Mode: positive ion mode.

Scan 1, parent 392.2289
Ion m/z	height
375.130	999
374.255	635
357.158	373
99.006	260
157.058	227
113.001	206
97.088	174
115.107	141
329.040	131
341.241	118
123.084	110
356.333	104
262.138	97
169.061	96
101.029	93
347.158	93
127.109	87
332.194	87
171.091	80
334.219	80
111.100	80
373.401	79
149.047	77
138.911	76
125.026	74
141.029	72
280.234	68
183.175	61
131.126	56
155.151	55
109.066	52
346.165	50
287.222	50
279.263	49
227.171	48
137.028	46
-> Tentative composition C18H34NO8+. This scan alone may not settle the call. Much of the strong signal is not assigned to this ion. It comes off at 227 s.

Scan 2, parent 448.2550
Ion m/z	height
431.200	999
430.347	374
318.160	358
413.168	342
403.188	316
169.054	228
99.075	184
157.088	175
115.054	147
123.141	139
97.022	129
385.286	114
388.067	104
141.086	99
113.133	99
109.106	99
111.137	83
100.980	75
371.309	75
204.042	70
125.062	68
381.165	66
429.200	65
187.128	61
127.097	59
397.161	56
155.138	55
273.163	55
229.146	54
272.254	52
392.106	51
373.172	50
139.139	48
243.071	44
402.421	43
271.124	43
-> Low-mass fragments fit 115.054 C9H7+, 113.133 C8H17+. It comes off at 232 s.

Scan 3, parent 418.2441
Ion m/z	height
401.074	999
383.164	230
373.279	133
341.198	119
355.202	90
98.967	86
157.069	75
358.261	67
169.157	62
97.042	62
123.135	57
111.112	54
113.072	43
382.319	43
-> Ion formula C20H36NO8+; adduct and structure open. This scan alone may not settle the call. Much of the strong signal is not assigned to this ion. It comes off at 236 s.

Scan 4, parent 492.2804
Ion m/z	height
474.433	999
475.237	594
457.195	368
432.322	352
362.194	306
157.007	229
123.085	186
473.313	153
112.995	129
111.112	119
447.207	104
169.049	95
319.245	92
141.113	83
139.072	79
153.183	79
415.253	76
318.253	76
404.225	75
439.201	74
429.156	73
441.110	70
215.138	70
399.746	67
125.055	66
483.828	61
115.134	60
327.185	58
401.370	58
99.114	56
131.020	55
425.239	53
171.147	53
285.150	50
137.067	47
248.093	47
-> Ion formula C23H42NO10+; adduct and structure open. This scan alone may not settle the call. It comes off at 237 s.

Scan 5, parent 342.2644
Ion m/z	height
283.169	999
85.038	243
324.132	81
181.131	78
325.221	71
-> Tentative composition C19H36NO4+. This scan alone may not settle the call. It comes off at 241 s.

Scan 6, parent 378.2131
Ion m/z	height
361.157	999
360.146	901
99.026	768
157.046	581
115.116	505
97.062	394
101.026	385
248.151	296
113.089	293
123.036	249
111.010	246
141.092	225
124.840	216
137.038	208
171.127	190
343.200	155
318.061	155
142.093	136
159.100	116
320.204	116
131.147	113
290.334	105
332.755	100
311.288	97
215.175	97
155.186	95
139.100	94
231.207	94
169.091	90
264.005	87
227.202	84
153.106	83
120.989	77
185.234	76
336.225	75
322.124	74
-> Tentative composition C17H32NO8+. This scan alone may not settle the call. Much of the strong signal is not assigned to this ion. It comes off at 242 s.

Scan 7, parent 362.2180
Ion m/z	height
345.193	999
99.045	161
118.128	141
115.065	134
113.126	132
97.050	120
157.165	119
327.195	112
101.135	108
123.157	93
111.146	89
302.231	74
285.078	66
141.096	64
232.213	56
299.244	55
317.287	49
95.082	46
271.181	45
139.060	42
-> Ion C17H32NO7+, likely [M+NH4]+ of C17H28O7; structure open. This scan alone may not settle the call. It comes off at 243 s.
Assigned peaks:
99.045 C5H7O2+
139.060 C4H11O5+
345.193 C17H29O7+ (NH3 lost)

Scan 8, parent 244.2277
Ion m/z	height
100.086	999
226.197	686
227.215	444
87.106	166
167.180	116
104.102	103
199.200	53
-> Tentative composition C14H30NO2+. This scan alone may not settle the call. It comes off at 243 s.

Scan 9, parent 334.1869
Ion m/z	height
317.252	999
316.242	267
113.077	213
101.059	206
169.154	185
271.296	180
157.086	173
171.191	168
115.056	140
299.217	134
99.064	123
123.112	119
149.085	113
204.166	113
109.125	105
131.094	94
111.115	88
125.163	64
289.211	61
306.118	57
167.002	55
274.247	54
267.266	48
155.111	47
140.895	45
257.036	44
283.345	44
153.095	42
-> Ion formula C15H28NO7+; adduct and structure open. This scan alone may not settle the call. It comes off at 244 s.

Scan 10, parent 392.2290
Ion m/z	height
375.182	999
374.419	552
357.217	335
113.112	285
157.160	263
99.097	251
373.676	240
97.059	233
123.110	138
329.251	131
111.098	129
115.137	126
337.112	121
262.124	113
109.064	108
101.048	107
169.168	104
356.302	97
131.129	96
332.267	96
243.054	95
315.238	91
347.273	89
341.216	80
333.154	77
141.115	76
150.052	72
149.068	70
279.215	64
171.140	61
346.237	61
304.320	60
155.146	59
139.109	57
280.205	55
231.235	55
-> Tentative composition C18H34NO8+. This scan alone may not settle the call. Much of the strong signal is not assigned to this ion. It comes off at 261 s.

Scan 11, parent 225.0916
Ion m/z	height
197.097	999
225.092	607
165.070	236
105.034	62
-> [M+H-H2O]+ of C15H14O3; best candidate, uncertain: methyl 2-hydroxy-2,2-diphenylacetate, COC(=O)C(O)(c1ccccc1)c1ccccc1. It comes off at 262 s.
Ranked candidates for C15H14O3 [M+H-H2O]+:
methyl 2-hydroxy-2,2-diphenylacetate, COC(=O)C(O)(c1ccccc1)c1ccccc1 69%
not listed 31%
Assigned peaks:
105.034 C7H5O+
165.070 C13H9+ (C2H4O2 lost)
197.097 C14H13O+ (CO lost)
225.092 C15H13O2+ (precursor)

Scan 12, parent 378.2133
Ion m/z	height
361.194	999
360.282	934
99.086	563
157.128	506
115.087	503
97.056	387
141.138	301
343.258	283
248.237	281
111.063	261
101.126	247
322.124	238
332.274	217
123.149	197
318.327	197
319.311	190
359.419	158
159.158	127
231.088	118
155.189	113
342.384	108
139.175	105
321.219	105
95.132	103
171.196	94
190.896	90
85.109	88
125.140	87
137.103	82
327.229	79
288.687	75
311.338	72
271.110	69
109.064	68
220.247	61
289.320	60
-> Tentative composition C17H32NO8+. This scan alone may not settle the call. Much of the strong signal is not assigned to this ion. It comes off at 263 s.

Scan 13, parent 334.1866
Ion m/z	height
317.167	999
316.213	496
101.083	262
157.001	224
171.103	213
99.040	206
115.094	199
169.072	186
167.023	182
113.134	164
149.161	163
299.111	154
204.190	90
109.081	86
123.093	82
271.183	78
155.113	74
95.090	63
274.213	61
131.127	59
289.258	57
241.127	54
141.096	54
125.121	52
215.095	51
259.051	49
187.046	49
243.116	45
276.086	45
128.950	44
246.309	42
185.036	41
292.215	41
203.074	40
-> Ion formula C15H28NO7+; adduct and structure open. This scan alone may not settle the call. It comes off at 264 s.

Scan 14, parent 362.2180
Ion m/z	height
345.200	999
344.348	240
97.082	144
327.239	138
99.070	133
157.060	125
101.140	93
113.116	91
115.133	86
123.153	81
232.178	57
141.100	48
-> Ion formula C17H32NO7+; adduct and structure open. This scan alone may not settle the call. Much of the strong signal is not assigned to this ion. It comes off at 265 s.

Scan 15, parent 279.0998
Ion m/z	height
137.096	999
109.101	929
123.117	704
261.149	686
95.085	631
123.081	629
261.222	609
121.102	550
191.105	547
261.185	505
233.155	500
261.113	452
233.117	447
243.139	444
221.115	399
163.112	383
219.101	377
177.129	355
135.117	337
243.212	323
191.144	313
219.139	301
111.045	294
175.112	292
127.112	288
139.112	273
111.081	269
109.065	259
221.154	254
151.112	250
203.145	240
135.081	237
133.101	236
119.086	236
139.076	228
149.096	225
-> Low-mass fragments fit 149.096 C10H13O+, 139.112 C9H15O+, 139.076 C8H11O2+, 137.096 C9H13O+, 135.117 C10H15+, 135.081 C9H11O+, 133.101 C10H13+, 127.112 C8H15O+, 123.117 C9H15+, 123.081 C8H11O+, 121.102 C9H13+, 119.086 C9H11+, 111.081 C7H11O+, 111.045 C6H7O2+, 109.101 C8H13+, 109.065 C7H9O+, 95.085 C7H11+. Ranked ion formulas (unconfirmed): C11H20O6P+ (39% of fragment height). It comes off at 266 s.

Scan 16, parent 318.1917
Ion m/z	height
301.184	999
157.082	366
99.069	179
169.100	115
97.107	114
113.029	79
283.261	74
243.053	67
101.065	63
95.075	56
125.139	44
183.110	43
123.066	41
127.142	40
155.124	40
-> Ion formula C15H28NO6+; adduct and structure open. This scan alone may not settle the call. Much of the strong signal is not assigned to this ion. It comes off at 267 s.

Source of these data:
Organism: Homo sapiens
MS platform: LTQ Velos ETD
Sample metadata: clinical group: reference population, no known metabolic disease; material: blood plasma; method: LC-MS/MS lipidomics positive mode
Dataset: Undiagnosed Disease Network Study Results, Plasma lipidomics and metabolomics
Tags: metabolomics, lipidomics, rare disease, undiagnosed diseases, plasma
